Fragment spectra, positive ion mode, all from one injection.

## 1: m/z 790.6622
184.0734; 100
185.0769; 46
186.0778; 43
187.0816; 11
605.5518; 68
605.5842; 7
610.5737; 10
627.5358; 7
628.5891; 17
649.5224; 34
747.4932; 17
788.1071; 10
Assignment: Ion formula probably C45H91NO7P+. The selected precursor is its M+2 isotope peak. Eluted at 6.9 min.

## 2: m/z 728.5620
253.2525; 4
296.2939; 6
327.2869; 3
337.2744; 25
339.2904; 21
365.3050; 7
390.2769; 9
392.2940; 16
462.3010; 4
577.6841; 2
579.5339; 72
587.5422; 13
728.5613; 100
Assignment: Likely the lipid PE O-36:3 (C41H78NO7P, [M+H]+). A better scan would help confirm this. Eluted at 7.3 min.
Peak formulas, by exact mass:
728.5613 precursor
587.5422 C39H71O3+
579.5339 C37H71O4+
390.2769 C20H41NO4P+
365.3050 C23H41O3+
339.2904 C21H39O3+
337.2744 C21H37O3+
296.2939 C19H38NO+
253.2525 C17H33O+

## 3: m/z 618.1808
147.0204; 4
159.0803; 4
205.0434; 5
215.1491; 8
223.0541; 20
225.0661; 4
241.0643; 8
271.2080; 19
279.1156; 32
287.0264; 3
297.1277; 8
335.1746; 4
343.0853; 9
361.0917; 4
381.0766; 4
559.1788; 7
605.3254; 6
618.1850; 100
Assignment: Unassigned. Eluted at 7.3 min.

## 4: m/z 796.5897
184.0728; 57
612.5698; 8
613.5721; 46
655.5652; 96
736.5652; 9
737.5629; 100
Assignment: Ion formula probably C45H83NO8P+. Eluted at 7.4 min.
Peak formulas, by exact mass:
736.5652 C43H79NO6P+ loss of C2H4O2
655.5652 C43H75O4+
184.0728 C5H15NO4P+

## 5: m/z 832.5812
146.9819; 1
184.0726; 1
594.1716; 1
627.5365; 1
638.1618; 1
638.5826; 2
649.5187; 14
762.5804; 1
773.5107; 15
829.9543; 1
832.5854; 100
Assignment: Ion C46H84NNaO8P+, likely [M+Na]+ of C46H84NO8P; structure open. Class: Glycerophospholipids. Eluted at 7.5 min.
Peak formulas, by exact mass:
832.5854 precursor
773.5107 C43H75NaO8P+ loss of C3H9N
627.5365 C41H71O4+

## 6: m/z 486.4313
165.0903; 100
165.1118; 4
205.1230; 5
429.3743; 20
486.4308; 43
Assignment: Ion formula C32H56NO2+; adduct and structure open. A better scan would help confirm this. Eluted at 7.6 min.
Peak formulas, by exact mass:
486.4308 precursor
429.3743 C29H49O2+ loss of C3H7N
205.1230 C13H17O2+
165.0903 C10H13O2+

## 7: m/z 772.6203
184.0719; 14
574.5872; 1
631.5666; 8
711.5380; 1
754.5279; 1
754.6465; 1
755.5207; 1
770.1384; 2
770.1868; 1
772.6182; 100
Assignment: Ion formula probably C44H87NO7P+. Eluted at 7.6 min.

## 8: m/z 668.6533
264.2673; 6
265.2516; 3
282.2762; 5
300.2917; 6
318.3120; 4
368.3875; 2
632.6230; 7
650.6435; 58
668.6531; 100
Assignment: A weak lead: Cer 42:0;O3, C42H85NO4, [M+H]+. Eluted at 8.2 min.
Peak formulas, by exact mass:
668.6531 precursor
650.6435 C42H84NO3+ loss of H2O
368.3875 C24H50NO+
300.2917 C18H38NO2+
265.2516 C18H33O+

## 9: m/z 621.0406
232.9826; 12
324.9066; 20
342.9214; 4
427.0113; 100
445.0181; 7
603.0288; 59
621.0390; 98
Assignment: Precursor loses H2O to 603.0288. Eluted at 8.4 min.

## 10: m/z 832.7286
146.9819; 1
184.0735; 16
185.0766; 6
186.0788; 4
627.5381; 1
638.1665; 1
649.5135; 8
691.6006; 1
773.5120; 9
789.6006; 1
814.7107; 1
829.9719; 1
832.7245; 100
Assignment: A weak lead: SM 42:1;O2, C47H95N2O6P, [M+NH4]+. This ion alone may not settle the call. Eluted at 8.4 min.
Peak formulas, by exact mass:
832.7245 precursor
691.6006 C40H84O6P+
184.0735 C5H15NO4P+

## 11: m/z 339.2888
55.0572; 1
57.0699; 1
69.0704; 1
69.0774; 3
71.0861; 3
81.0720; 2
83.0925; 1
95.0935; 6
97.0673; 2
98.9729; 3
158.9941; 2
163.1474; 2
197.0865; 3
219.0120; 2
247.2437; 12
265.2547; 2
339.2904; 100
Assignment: Small ions: 71.0861 C5H11+, 69.0704 C5H9+, 57.0699 C4H9+. Eluted at 8.5 min.

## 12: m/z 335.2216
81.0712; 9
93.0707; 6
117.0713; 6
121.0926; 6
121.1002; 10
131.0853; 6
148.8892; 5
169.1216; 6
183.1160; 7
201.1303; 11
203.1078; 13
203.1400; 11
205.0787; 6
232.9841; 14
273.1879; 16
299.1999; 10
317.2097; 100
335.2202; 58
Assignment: Ion C20H31O4+, likely [M+H]+ of C20H30O4; structure open. Eluted at 8.8 min.

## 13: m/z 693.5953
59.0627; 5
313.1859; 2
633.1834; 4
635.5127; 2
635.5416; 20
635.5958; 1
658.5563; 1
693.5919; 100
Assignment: Ion formula probably C43H79O6+. The selected precursor is its M+2 isotope peak. Eluted at 8.8 min.

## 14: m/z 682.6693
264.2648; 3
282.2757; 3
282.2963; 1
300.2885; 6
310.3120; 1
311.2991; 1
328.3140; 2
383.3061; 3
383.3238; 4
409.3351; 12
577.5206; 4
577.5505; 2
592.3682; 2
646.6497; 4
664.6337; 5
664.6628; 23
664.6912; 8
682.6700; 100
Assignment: Ion C43H88NO4+, likely [M+H]+ of C43H87NO4; structure open. Eluted at 8.9 min.

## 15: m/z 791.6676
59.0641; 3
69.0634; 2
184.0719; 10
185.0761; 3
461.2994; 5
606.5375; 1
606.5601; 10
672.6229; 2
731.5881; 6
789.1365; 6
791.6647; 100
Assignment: Ion formula probably C44H92N2O7P+. A better scan would help confirm this. Eluted at 8.9 min.

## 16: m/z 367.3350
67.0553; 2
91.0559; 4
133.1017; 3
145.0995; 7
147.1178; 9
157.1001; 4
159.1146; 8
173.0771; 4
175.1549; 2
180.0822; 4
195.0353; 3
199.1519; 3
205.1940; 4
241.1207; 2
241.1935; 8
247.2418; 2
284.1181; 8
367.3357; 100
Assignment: Small ions: 147.1178 C11H15+, 133.1017 C10H13+. Eluted at 8.9 min.

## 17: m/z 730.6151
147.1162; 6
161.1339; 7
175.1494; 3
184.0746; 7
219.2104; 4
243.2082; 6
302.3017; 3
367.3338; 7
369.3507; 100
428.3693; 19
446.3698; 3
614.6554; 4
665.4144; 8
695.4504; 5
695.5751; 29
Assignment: Likely the lipid CE 22:6;O (C49H76O3, [M+NH4]+). A better scan would help confirm this. Eluted at 9.2 min.
Peak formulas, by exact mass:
695.5751 C49H75O2+ loss of H2O + NH3
369.3507 C27H45+
147.1162 C11H15+

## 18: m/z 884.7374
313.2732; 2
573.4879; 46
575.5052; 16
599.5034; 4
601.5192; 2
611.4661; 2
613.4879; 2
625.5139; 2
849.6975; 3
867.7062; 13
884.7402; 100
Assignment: Ion formula probably C55H98NO7+. Eluted at 9.6 min.
Peak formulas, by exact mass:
884.7402 precursor
867.7062 C55H95O7+ loss of NH3
849.6975 C55H93O6+ loss of H2O + NH3
601.5192 C39H69O4+
599.5034 C39H67O4+
575.5052 C37H67O4+
573.4879 C37H65O4+
313.2732 C19H37O3+

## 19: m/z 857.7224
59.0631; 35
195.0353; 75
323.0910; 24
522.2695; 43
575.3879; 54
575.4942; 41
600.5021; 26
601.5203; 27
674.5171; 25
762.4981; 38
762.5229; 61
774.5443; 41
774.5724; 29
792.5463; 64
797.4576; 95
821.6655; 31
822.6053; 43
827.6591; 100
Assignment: Ion formula probably C52H98NaO7+. This ion alone may not settle the call. Eluted at 9.7 min.

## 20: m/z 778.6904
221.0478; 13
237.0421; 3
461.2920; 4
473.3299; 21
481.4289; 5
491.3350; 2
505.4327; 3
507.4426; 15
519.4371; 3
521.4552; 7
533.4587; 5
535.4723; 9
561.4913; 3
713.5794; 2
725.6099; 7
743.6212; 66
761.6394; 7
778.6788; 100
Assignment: Ion formula C48H92NO6+; adduct and structure open. A better scan would help confirm this. Eluted at 9.8 min.

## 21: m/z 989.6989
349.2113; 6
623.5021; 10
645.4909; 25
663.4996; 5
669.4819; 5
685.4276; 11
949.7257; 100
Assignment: Ion formula probably C63H98KO6+. Eluted at 10.0 min.
Peak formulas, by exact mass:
949.7257 C63H97O6+ loss of HK
669.4819 C47H66K+
645.4909 C43H65O4+

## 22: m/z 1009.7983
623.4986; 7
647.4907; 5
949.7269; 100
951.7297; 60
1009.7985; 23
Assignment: Ion formula probably C65H105N2O6+. This ion alone may not settle the call. Eluted at 10.0 min.
Peak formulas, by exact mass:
1009.7985 precursor
951.7297 C62H97NO6+•
949.7269 C63H97O6+ loss of C2H8N2
623.4986 C36H67N2O6+

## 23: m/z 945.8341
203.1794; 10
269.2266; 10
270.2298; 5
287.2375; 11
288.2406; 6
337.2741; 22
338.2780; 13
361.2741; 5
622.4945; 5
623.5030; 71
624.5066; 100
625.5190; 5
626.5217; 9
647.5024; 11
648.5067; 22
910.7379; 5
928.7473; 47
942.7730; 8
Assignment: Ion formula probably C59H110NO7+. The selected precursor is its M+1 isotope peak. Eluted at 10.0 min.

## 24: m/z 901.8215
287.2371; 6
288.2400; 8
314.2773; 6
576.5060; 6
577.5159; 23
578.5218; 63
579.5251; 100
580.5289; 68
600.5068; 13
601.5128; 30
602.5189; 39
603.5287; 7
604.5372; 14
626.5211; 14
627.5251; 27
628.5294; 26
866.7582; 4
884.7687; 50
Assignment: Ion formula probably C58H109O6+. This ion alone may not settle the call. Eluted at 10.4 min.

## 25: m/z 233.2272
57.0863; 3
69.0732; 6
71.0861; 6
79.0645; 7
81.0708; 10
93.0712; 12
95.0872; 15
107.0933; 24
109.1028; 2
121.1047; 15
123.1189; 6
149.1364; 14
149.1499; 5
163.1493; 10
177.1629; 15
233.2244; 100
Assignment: Small ions: 81.0708 C6H9+, 71.0861 C5H11+. Eluted at 10.6 min.

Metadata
Species named by the depositors: Homo sapiens/Rattus norvegicus
Method: QTOF positive mode
Title: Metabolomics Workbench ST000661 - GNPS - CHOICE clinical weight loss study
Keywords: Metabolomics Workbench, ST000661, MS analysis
